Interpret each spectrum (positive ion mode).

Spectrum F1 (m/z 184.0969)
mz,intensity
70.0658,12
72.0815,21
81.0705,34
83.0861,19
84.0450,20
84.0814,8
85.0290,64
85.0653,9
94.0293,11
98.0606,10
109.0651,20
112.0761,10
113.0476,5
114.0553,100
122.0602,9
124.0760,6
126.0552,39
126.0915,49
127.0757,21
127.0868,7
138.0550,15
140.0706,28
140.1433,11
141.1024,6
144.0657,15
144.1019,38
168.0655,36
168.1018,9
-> Ion formula probably C9H14NO3+. Estimated probability 0.77. RT = 6.4 min.
Annotated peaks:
  70.0658 C4H8N+
  72.0815 C4H10N+
  81.0705 C6H9+
  83.0861 C6H11+
  84.0450 C4H6NO+
  84.0814 C5H10N+
  85.0290 C4H5O2+ (C5H9NO lost)
  85.0653 C5H9O+ (C4H5NO2 lost)
  94.0293 C5H4NO+ (C4H10O2 lost)
  98.0606 C5H8NO+ (C4H6O2 lost)
  109.0651 C7H9O+ (C2H5NO2 lost)
  112.0761 C6H10NO+ (C3H4O2 lost)
  114.0553 C5H8NO2+ (C4H6O lost)
  122.0602 C7H8NO+ (C2H6O2 lost)
  124.0760 C7H10NO+ (C2H4O2 lost)
  126.0552 C6H8NO2+ (C3H6O lost)
  126.0915 C7H12NO+ (C2H2O2 lost)
  127.0757 C7H11O2+ (C2H3NO lost)
  138.0550 C7H8NO2+ (C2H6O lost)
  140.0706 C7H10NO2+ (C2H4O lost)
  144.0657 C6H10NO3+ (C3H4 lost)
  168.0655 C8H10NO3+ (CH4 lost)

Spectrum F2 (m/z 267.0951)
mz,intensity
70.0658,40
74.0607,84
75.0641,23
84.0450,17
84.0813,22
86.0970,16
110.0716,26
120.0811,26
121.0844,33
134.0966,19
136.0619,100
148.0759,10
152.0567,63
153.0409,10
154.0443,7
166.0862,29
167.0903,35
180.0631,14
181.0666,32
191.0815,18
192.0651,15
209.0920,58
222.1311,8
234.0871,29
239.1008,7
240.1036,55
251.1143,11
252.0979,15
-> Likely formula C10H16N2O5 ([M+Na]+, ion C10H16N2NaO5+). This ion alone may not settle the call. Estimated probability 0.78. RT = 6.4 min.
Annotated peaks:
  70.0658 C4H8N+
  74.0607 C3H8NO+
  84.0450 C4H6NO+
  84.0813 C5H10N+
  86.0970 C5H12N+
  120.0811 C8H10N+
  134.0966 C9H12N+
  148.0759 C9H10NO+
  166.0862 C9H12NO2+
  180.0631 C7H11NNaO3+ (C3H5NO2 lost)
  191.0815 C10H11N2O2+ (H5NaO3 lost)
  192.0651 C10H10NO3+ (H6NNaO2 lost)
  209.0920 C10H13N2O3+ (H3NaO2 lost)
  239.1008 C9H16N2NaO4+ (CO lost)

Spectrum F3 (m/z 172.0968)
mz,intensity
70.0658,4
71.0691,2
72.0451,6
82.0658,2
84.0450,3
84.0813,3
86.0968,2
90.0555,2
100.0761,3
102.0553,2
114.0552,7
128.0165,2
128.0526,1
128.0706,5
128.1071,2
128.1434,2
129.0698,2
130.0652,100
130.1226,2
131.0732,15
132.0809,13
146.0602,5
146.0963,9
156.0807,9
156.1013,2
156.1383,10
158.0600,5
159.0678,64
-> Composition C8H14NO3+; not identified further. This scan alone may not settle the call. Much of the strong signal is not assigned to this ion. RT = 6.4 min

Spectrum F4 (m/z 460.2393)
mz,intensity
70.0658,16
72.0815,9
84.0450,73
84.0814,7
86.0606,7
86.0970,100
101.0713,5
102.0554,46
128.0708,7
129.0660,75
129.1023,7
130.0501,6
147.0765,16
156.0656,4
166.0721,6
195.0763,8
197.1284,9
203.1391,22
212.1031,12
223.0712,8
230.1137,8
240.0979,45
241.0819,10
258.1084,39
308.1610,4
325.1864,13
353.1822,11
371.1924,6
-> Ion formula probably C19H34N5O8+. This scan alone may not settle the call. Estimated probability 0.72. RT = 6.5 min.
Annotated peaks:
  70.0658 C4H8N+
  72.0815 C4H10N+
  84.0450 C4H6NO+
  84.0814 C5H10N+
  86.0606 C4H8NO+
  86.0970 C5H12N+
  101.0713 C4H9N2O+
  102.0554 C4H8NO2+
  128.0708 C6H10NO2+
  129.0660 C5H9N2O2+
  129.1023 C6H13N2O+
  130.0501 C5H8NO3+
  147.0765 C5H11N2O3+
  156.0656 C7H10NO3+
  195.0763 C9H11N2O3+
  197.1284 C10H17N2O2+
  203.1391 C9H19N2O3+
  212.1031 C9H14N3O3+
  223.0712 C10H11N2O4+
  230.1137 C9H16N3O4+
  240.0979 C10H14N3O4+
  241.0819 C10H13N2O5+
  258.1084 C10H16N3O5+
  308.1610 C15H22N3O4+
  325.1864 C14H29O8+
  353.1822 C16H25N4O5+
  371.1924 C16H27N4O6+ (C3H7NO2 lost)

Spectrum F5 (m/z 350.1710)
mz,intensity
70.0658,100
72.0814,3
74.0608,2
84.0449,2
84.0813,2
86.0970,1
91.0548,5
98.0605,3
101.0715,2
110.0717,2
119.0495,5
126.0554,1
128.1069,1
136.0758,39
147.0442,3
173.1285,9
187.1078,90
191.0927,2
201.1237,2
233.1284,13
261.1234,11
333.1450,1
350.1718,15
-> Tentatively Tyr-Pro-Ala, CC(NC(=O)C1CCCN1C(=O)C(N)Cc1ccc(O)cc1)C(=O)O or a related isomer (C17H23N3O5, [M+H]+). Estimated probability 0.64. RT = 6.5 min.
Ranked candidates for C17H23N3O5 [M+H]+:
  Tyr-Pro-Ala, CC(NC(=O)C1CCCN1C(=O)C(N)Cc1ccc(O)cc1)C(=O)O 0.64
  other 0.36
Annotated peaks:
  70.0658 C4H8N+
  91.0548 C7H7+
  119.0495 C8H7O+
  136.0758 C8H10NO+
  173.1285 C8H17N2O2+
  187.1078 C8H15N2O3+
  233.1284 C13H17N2O2+
  261.1234 C14H17N2O3+ (C3H7NO2 lost)
  350.1718 precursor

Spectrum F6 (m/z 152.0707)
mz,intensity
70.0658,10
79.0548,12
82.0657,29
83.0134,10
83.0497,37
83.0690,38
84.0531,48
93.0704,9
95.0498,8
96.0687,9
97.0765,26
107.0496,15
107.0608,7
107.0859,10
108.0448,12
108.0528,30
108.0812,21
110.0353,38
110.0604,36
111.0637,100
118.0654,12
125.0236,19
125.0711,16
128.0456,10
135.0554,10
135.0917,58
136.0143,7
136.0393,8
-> Composition C8H10NO2+; not identified further. Much of the strong signal is not assigned to this ion. RT = 6.5 min

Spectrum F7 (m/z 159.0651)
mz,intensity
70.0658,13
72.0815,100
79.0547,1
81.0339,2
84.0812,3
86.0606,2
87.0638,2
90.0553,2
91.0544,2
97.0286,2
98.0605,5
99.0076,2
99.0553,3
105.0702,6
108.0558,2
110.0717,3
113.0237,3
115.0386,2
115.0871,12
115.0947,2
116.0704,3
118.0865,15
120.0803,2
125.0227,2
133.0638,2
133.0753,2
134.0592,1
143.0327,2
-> Fragments with one fitting formula: 105.0702 C8H9+. RT = 6.5 min

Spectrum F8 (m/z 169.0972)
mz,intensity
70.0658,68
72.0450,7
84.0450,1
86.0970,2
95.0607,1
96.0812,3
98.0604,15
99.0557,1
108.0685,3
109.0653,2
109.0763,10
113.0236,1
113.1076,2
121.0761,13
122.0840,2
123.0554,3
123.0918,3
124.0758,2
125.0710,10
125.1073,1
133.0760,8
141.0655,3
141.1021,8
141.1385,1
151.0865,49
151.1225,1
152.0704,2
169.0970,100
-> Tentatively Cyclo(-Ala-Pro), CC1N=C(O)C2CCCN2C1=O (C8H12N2O2, [M+H]+). Estimated probability 0.55. RT = 6.5 min.
Ranked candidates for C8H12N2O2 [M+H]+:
  Cyclo(-Ala-Pro), CC1N=C(O)C2CCCN2C1=O 0.55
  N-ethenyl-N-[2-[ethenyl(formyl)amino]ethyl]formamide, C=CN(C=O)CCN(C=C)C=O 0.03
  3-[2-[[(Z)-3-oxoprop-1-enyl]amino]ethylamino]prop-2-enal, O=CC=CNCCNC=CC=O 0.03
  other 0.39
Annotated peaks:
  70.0658 C4H8N+ (C4H5NO2 lost)
  72.0450 C3H6NO+ (C5H7NO lost)
  96.0812 C6H10N+ (C2H3NO2 lost)
  98.0604 C5H8NO+ (C3H5NO lost)
  109.0763 C6H9N2+ (C2H4O2 lost)
  121.0761 C7H9N2+ (CH4O2 lost)
  125.0710 C6H9N2O+ (C2H4O lost)
  133.0760 C8H9N2+ (2 H2O lost)
  141.0655 C6H9N2O2+ (C2H4 lost)
  141.1021 C7H13N2O+ (CO lost)
  151.0865 C8H11N2O+ (H2O lost)
  169.0970 precursor

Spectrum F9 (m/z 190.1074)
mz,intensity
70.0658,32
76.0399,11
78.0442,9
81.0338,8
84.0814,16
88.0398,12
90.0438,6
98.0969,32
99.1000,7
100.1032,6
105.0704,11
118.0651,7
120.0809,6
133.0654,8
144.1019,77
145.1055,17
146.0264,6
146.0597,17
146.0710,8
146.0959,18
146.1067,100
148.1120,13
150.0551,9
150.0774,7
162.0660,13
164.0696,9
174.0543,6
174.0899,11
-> Composition C8H16NO4+; not identified further. Estimated probability 1.00. RT = 6.6 min.
Annotated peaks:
  70.0658 C4H8N+
  76.0399 C2H6NO2+
  81.0338 C5H5O+
  84.0814 C5H10N+
  88.0398 C3H6NO2+
  98.0969 C6H12N+ (C2H4O4 lost)
  118.0651 C8H8N+ (H8O4 lost)
  144.1019 C7H14NO2+ (CH2O2 lost)

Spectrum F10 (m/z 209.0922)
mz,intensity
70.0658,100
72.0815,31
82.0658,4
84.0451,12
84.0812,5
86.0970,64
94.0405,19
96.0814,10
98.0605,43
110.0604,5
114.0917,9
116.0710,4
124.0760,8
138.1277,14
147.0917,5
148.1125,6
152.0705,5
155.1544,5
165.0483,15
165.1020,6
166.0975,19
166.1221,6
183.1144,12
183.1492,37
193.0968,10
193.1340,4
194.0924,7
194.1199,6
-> Ion formula probably C10H13N2O3+. Estimated probability 0.75. RT = 6.6 min.
Annotated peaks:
  70.0658 C4H8N+
  72.0815 C4H10N+
  82.0658 C5H8N+
  84.0451 C4H6NO+
  84.0812 C5H10N+
  94.0405 C6H6O+•
  96.0814 C6H10N+
  98.0605 C5H8NO+
  110.0604 C6H8NO+ (C4H5NO2 lost)
  116.0710 C5H10NO2+ (C5H3NO lost)
  124.0760 C7H10NO+ (C3H3NO2 lost)
  147.0917 C9H11N2+ (CH2O3 lost)
  152.0705 C8H10NO2+ (C2H3NO lost)
  165.1020 C9H13N2O+ (CO2 lost)

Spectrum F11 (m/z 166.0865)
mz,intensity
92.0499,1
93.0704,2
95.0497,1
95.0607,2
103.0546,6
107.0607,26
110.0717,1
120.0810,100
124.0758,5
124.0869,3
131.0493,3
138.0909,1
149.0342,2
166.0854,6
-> Likely Phenylalanine, NC(Cc1ccccc1)C(=O)O or a close isomer (C9H11NO2, [M+H]+). Estimated probability 0.72. RT = 6.6 min.
Ranked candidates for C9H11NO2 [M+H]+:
  Phenylalanine, NC(Cc1ccccc1)C(=O)O 0.46
  other 0.54
Annotated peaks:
  103.0546 C8H7+ (CH5NO2 lost)
  120.0810 C8H10N+ (CH2O2 lost)
  124.0758 C7H10NO+ (C2H2O lost)
  166.0854 precursor

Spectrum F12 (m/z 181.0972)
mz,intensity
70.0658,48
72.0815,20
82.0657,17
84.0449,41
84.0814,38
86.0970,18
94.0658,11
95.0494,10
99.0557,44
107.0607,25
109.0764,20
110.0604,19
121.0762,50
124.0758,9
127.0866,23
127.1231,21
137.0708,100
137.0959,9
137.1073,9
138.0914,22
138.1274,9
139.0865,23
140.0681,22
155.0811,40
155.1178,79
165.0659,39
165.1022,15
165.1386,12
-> Ion formula probably C9H13N2O2+. Estimated probability 0.53. RT = 6.6 min.
Annotated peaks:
  70.0658 C4H8N+
  72.0815 C4H10N+
  82.0657 C5H8N+ (C4H5NO2 lost)
  84.0449 C4H6NO+ (C5H7NO lost)
  84.0814 C5H10N+ (C4H3NO2 lost)
  94.0658 C6H8N+ (C3H5NO2 lost)
  95.0494 C6H7O+ (C3H6N2O lost)
  99.0557 C4H7N2O+ (C5H6O lost)
  107.0607 C6H7N2+ (C3H6O2 lost)
  109.0764 C6H9N2+ (C3H4O2 lost)
  110.0604 C6H8NO+ (C3H5NO lost)
  121.0762 C7H9N2+ (C2H4O2 lost)
  124.0758 C7H10NO+ (C2H3NO lost)
  127.0866 C6H11N2O+ (C3H2O lost)
  137.0708 C7H9N2O+ (C2H4O lost)
  137.1073 C8H13N2+ (CO2 lost)
  138.0914 C8H12NO+ (HNCO lost)
  139.0865 C7H11N2O+ (C2H2O lost)
  155.0811 C7H11N2O2+ (C2H2 lost)
  165.0659 C8H9N2O2+ (CH4 lost)

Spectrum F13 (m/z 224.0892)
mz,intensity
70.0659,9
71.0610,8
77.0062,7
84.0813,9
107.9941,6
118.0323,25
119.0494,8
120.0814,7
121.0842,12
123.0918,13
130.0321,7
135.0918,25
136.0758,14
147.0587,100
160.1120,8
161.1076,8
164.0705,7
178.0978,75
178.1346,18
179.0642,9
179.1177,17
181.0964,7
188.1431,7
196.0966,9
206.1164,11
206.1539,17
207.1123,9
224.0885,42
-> Composition C9H15NNaO4+; not identified further. This ion alone may not settle the call. RT = 6.7 min

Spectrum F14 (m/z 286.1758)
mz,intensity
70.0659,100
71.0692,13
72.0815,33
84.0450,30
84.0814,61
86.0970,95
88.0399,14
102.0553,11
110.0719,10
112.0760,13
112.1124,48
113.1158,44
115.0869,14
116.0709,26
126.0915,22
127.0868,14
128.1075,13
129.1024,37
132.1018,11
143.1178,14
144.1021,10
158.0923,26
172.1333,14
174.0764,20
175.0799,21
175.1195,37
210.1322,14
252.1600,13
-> Likely formula C13H23N3O4 ([M+H]+, ion C13H24N3O4+). This scan alone may not settle the call. Estimated probability 0.91. RT = 6.7 min.
Annotated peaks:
  70.0659 C4H8N+
  72.0815 C4H10N+
  84.0450 C4H6NO+
  84.0814 C5H10N+
  86.0970 C5H12N+
  88.0399 C3H6NO2+
  102.0553 C4H8NO2+
  110.0719 C5H8N3+
  112.0760 C6H10NO+
  112.1124 C7H14N+
  115.0869 C5H11N2O+
  116.0709 C5H10NO2+
  126.0915 C7H12NO+
  127.0868 C6H11N2O+
  128.1075 C7H14NO+
  129.1024 C6H13N2O+
  132.1018 C6H14NO2+
  143.1178 C7H15N2O+
  144.1021 C7H14NO2+
  158.0923 C6H12N3O2+
  172.1333 C9H18NO2+
  174.0764 C7H12NO4+

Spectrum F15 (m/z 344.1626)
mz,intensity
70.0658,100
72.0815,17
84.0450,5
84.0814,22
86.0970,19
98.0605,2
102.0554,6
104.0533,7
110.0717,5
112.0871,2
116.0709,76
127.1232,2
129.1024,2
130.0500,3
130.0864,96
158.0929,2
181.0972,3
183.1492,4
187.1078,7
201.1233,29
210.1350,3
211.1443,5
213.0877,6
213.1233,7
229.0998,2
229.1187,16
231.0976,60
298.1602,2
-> Tentatively Met-Pro-Pro, CSCCC(N)C(=O)N1CCCC1C(=O)N1CCCC1C(=O)O or a related isomer (C15H25N3O4S, [M+H]+). Estimated probability 0.57. RT = 6.8 min.
Ranked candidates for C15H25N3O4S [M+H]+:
  Met-Pro-Pro, CSCCC(N)C(=O)N1CCCC1C(=O)N1CCCC1C(=O)O 0.57
  other 0.43
Annotated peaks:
  70.0658 C4H8N+
  72.0815 C4H10N+
  84.0450 C4H6NO+
  84.0814 C5H10N+
  86.0970 C5H12N+
  102.0554 C4H8NO2+
  104.0533 C4H10NS+
  110.0717 C5H8N3+
  116.0709 C5H10NO2+
  130.0864 C6H12NO2+
  183.1492 C10H19N2O+
  187.1078 C8H15N2O3+
  201.1233 C9H17N2O3+
  211.1443 C11H19N2O2+
  213.0877 C9H13N2O4+
  213.1233 C10H17N2O3+
  229.1187 C10H17N2O4+

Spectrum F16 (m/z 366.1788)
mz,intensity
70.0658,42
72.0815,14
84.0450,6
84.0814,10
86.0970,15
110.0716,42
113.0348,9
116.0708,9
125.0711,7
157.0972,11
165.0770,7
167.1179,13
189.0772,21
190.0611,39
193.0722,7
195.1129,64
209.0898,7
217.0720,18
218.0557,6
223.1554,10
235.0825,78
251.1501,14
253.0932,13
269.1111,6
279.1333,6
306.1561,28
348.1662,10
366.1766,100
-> Fragments with one fitting formula: 167.1179 C9H15N2O+, 165.0770 C7H9N4O+, 157.0972 C7H13N2O2+, 125.0711 C6H9N2O+, 116.0708 C5H10NO2+, 113.0348 C4H5N2O2+, 110.0716 C5H8N3+, 86.0970 C5H12N+, 84.0450 C4H6NO+. Often a marker: 110.0716 (histidine immonium), 86.0970 (leucine or isoleucine immonium); isomers are possible. RT = 6.8 min

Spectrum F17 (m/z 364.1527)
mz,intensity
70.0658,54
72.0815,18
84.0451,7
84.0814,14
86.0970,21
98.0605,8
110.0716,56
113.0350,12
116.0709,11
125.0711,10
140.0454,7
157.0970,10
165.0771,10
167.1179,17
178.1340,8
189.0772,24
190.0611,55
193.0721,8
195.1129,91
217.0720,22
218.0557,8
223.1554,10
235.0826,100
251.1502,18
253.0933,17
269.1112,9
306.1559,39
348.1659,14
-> Likely formula C14H25N3O6S ([M+H]+, ion C14H26N3O6S+). This scan alone may not settle the call. Estimated probability 0.82. RT = 6.8 min.
Ranked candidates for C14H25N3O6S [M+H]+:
  Val-Asp-Met, CSCCC(NC(=O)C(CC(=O)O)NC(=O)C(N)C(C)C)C(=O)O 0.31
  other 0.69
Annotated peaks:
  70.0658 C4H8N+
  72.0815 C4H10N+
  84.0451 C4H6NO+
  84.0814 C5H10N+
  86.0970 C5H12N+
  98.0605 C5H8NO+
  110.0716 C5H8N3+
  113.0350 C4H5N2O2+
  116.0709 C5H10NO2+
  125.0711 C6H9N2O+
  140.0454 C5H6N3O2+
  157.0970 C7H13N2O2+
  167.1179 C9H15N2O+
  178.1340 C10H16N3+
  190.0611 C9H8N3O2+
  195.1129 C10H15N2O2+
  217.0720 C9H13O6+
  223.1554 C10H23O5+
  251.1502 C11H23O6+

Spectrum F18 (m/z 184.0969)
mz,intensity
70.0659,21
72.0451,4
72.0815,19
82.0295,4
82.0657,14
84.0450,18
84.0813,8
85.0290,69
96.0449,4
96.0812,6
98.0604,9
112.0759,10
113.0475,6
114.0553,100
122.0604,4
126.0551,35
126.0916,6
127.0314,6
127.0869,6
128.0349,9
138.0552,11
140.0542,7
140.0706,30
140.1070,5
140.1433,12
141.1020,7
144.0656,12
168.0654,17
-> Ion formula probably C9H14NO3+. Estimated probability 0.77. RT = 6.8 min.
Annotated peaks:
  70.0659 C4H8N+
  72.0451 C3H6NO+
  72.0815 C4H10N+
  82.0295 C4H4NO+
  82.0657 C5H8N+
  84.0450 C4H6NO+
  84.0813 C5H10N+
  85.0290 C4H5O2+ (C5H9NO lost)
  96.0449 C5H6NO+ (C4H8O2 lost)
  96.0812 C6H10N+ (C3H4O3 lost)
  98.0604 C5H8NO+ (C4H6O2 lost)
  112.0759 C6H10NO+ (C3H4O2 lost)
  114.0553 C5H8NO2+ (C4H6O lost)
  122.0604 C7H8NO+ (C2H6O2 lost)
  126.0551 C6H8NO2+ (C3H6O lost)
  126.0916 C7H12NO+ (C2H2O2 lost)
  128.0349 C5H6NO3+ (C4H8 lost)
  138.0552 C7H8NO2+ (C2H6O lost)
  140.0706 C7H10NO2+ (C2H4O lost)
  140.1070 C8H14NO+ (CO2 lost)
  144.0656 C6H10NO3+ (C3H4 lost)
  168.0654 C8H10NO3+ (CH4 lost)

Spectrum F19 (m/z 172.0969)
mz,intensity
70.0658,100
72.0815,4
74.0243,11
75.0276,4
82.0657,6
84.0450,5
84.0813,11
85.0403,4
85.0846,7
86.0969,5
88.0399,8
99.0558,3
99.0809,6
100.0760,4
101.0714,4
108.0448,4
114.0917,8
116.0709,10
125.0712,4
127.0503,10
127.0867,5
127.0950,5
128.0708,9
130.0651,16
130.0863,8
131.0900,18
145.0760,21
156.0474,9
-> Likely formula C8H13NO3 ([M+H]+, ion C8H14NO3+). Estimated probability 0.83. RT = 6.8 min.
Annotated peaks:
  70.0658 C4H8N+
  74.0243 C2H4NO2+ (C6H10O lost)
  82.0657 C5H8N+ (C3H6O3 lost)
  84.0450 C4H6NO+ (C4H8O2 lost)
  84.0813 C5H10N+ (C3H4O3 lost)
  86.0969 C5H12N+ (C3H2O3 lost)
  88.0399 C3H6NO2+ (C5H8O lost)
  99.0809 C6H11O+ (C2H3NO2 lost)
  100.0760 C5H10NO+ (C3H4O2 lost)
  108.0448 C6H6NO+ (C2H8O2 lost)
  114.0917 C6H12NO+ (C2H2O2 lost)
  116.0709 C5H10NO2+ (C3H4O lost)
  128.0708 C6H10NO2+ (C2H4O lost)
  130.0863 C6H12NO2+ (C2H2O lost)

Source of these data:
Organism listed for the study: Streptomyces
MS platform: Q Exactive
Genotype: wild type
Medium: SY
Extract: methanol
Dataset: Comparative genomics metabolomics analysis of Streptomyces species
